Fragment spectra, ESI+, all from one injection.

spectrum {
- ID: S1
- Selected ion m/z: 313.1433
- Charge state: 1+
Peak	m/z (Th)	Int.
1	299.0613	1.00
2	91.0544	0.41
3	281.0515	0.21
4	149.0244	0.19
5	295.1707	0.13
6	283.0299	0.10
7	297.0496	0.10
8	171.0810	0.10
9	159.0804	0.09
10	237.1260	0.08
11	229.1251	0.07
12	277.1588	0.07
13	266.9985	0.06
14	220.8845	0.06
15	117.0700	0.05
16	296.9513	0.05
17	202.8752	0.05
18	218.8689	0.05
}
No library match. No confident formula. Low-mass fragments fit 117.0700 C9H9+, 91.0544 C7H7+. The spectrum may be mixed. Elutes at 11.6 min. Energy setting: 32.

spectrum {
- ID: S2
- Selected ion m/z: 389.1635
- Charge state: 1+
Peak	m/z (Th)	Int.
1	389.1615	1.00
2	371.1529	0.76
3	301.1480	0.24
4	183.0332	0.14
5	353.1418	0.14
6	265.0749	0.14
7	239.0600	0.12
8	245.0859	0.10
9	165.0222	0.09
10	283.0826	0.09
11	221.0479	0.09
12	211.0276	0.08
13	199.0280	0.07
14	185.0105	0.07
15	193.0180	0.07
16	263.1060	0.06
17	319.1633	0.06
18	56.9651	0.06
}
Reads as metal adduct ion. Elutes at 11.6 min. Energy setting: 32.

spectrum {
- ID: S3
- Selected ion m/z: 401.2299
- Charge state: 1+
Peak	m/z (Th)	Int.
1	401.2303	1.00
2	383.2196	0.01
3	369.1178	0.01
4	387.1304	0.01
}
Best ion formula, uncertain: C22H34NaO5+. A better scan would help confirm this. Elutes at 11.6 min. Energy setting: 32.

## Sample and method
Mass spectrometer: Thermo Q Exactive HF-X Orbitrap
Run type: pooled QC
Run details: chromatography: Reversed phase; Acquity UPLC HSS T3 C18 (100 x 2.1mm, 1.8um); material: Seminal plasma
Title: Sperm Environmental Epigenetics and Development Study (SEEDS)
